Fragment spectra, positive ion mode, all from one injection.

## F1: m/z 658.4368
85.065 <15>
87.045 <102> "C4H7O2+"
99.081 <14>
101.060 <31>
103.076 <68> "C5H11O2+"
115.076 <41> "C6H11O2+"
117.091 <73> "C6H13O2+"
131.070 <552> "C6H11O3+"
143.070 <21>
145.086 <999> "C7H13O3+"
175.133 <39>
189.076 <22>
189.112 <38>
203.127 <28>
Annotation: C31H64NO13+; most likely C31H60O13 as [M+NH4]+. No structure assigned. Likely class: Carboxylic acids and derivatives. (p = 0.87). It comes off at 10.0 min.

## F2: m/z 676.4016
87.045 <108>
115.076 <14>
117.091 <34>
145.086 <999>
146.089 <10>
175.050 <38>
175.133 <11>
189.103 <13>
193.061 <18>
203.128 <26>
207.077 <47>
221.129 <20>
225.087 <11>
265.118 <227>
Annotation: Small ions: 145.086 C7H13O3+, 87.045 C4H7O2+. It comes off at 10.0 min.

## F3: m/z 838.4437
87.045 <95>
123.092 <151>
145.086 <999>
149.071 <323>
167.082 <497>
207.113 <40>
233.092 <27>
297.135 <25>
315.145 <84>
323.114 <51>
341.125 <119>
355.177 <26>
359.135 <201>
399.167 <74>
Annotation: Small ions: 167.082 C8H11N2O2+, 149.071 C8H9N2O+, 145.086 C7H13O3+, 123.092 C7H11N2+, 87.045 C4H7O2+. It comes off at 10.0 min.

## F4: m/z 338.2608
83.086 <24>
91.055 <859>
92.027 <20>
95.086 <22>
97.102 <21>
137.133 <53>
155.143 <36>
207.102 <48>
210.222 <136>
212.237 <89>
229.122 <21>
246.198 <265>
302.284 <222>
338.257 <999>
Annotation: Losses from the precursor: HCl to 302.284. Small ions: 137.133 C10H17+, 91.055 C7H7+. Commonly read as 91.055 (benzyl or tropylium), though other structures fit. It comes off at 10.1 min.

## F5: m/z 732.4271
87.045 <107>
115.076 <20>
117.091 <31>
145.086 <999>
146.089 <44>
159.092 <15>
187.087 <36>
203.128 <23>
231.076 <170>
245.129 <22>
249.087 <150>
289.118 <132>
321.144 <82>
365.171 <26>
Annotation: Small ions: 145.086 C7H13O3+, 87.045 C4H7O2+. It comes off at 10.1 min.

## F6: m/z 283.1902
95.086 <798> "C7H11+"
107.086 <641> "C8H11+"
109.101 <999> "C8H13+"
121.101 <581> "C9H13+"
123.117 <658> "C9H15+"
135.080 <410> "C9H11O+"
135.117 <394> "C10H15+"
163.148 <719> "C12H19+"
165.164 <399> "C12H21+"
205.159 <601> "C14H21O+ (loss of C2H6O3)"
209.153 <477>
233.154 <559> "C15H21O2+ (loss of CH6O2)"
251.164 <399> "C15H23O3+ (loss of CH4O)"
283.190 <435> "precursor"
Annotation: C16H27O4+; most likely C16H26O4 as [M+H]+. No structure assigned. (p = 0.84). It comes off at 10.1 min.

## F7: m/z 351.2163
81.070 <273> "C6H9+"
95.086 <258> "C7H11+"
107.086 <240> "C8H11+"
109.102 <208> "C8H13+"
117.055 <999> "C5H9O3+"
119.086 <203> "C9H11+"
121.101 <205> "C9H13+"
123.117 <702> "C9H15+"
141.127 <788> "C9H17O+"
241.159 <205> "C17H21O+"
259.170 <257> "C17H23O2+ (loss of C3H8O3)"
273.185 <271> "C18H25O2+ (loss of C2H6O3)"
301.180 <215> "C19H25O3+ (loss of CH6O2)"
319.190 <246>
Annotation: C20H31O5+; most likely C20H30O5 as [M+H]+. No structure assigned. (p = 0.71). It comes off at 10.1 min.

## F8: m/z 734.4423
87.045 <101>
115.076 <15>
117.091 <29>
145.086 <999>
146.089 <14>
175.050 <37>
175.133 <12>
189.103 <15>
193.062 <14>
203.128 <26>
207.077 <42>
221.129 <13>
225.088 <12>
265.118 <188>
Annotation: Small ions: 145.086 C7H13O3+, 87.045 C4H7O2+. It comes off at 10.2 min.

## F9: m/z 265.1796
95.086 <109> "C7H11+"
107.086 <99> "C8H11+"
121.101 <108> "C9H13+"
131.086 <108> "C10H11+"
145.101 <141> "C11H13+"
149.096 <91> "C10H13O+"
173.132 <122> "C13H17+ (loss of C3H8O3)"
177.091 <105> "C11H13O2+ (loss of C5H12O)"
187.148 <219> "C14H19+ (loss of C2H6O3)"
191.143 <176> "C13H19O+ (loss of C3H6O2)"
205.159 <379> "C14H21O+ (loss of C2H4O2)"
215.143 <88> "C15H19O+ (loss of CH6O2)"
233.154 <999> "C15H21O2+ (loss of CH4O)"
265.180 <142> "precursor"
Annotation: C16H25O3+; most likely C16H24O3 as [M+H]+. No structure assigned. (p = 0.89). It comes off at 10.2 min.

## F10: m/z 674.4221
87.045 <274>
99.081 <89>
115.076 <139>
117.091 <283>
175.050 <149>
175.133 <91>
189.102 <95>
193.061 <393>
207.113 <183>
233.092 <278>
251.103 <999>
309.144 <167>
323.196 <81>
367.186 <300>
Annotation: Small ions: 117.091 C6H13O2+, 115.076 C6H11O2+, 99.081 C6H11O+, 87.045 C4H7O2+. It comes off at 10.2 min.

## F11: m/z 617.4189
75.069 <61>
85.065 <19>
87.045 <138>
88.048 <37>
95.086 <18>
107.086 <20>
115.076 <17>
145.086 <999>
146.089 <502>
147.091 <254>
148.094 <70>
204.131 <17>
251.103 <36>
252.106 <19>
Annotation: Small ions: 145.086 C7H13O3+, 87.045 C4H7O2+. It comes off at 10.2 min.

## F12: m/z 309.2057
85.029 <839> "C4H5O2+"
95.086 <426> "C7H11+"
107.086 <405> "C8H11+"
109.102 <384> "C8H13+"
115.039 <945> "C5H7O3+"
121.101 <439> "C9H13+"
133.101 <492> "C10H13+"
147.117 <395> "C11H15+"
175.112 <608> "C12H15O+"
221.117 <999>
231.174 <404> "C16H23O+ (loss of C2H6O3)"
249.186 <578> "C16H25O2+ (loss of C2H4O2)"
259.170 <531> "C17H23O2+ (loss of CH6O2)"
277.180 <536> "C17H25O3+ (loss of CH4O)"
Annotation: Ion formula probably C18H29O4+. (p = 0.73). It comes off at 10.3 min.

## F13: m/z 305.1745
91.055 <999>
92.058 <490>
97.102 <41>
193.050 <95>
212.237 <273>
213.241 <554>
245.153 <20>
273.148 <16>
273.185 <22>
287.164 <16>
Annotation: Ion formula probably C18H25O4+. It comes off at 10.3 min.

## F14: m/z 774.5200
85.065 <24>
87.045 <122> "C4H7O2+"
99.081 <22>
101.060 <19>
101.096 <15>
103.076 <110> "C5H11O2+"
115.076 <55> "C6H11O2+"
117.091 <91> "C6H13O2+"
131.070 <715> "C6H11O3+"
143.070 <16>
145.086 <999> "C7H13O3+"
175.133 <45> "C9H19O3+"
189.112 <38>
203.128 <31>
Annotation: C37H76NO15+; most likely C37H72O15 as [M+NH4]+. No structure assigned. (p = 0.77). It comes off at 10.3 min.

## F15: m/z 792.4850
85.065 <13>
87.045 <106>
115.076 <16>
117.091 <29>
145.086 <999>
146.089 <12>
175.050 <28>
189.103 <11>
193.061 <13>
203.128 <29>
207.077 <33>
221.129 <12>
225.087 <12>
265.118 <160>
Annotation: Small ions: 145.086 C7H13O3+, 87.045 C4H7O2+. It comes off at 10.3 min.

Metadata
Source given for the study: environmental samples
MS platform: Q Exactive
Preparation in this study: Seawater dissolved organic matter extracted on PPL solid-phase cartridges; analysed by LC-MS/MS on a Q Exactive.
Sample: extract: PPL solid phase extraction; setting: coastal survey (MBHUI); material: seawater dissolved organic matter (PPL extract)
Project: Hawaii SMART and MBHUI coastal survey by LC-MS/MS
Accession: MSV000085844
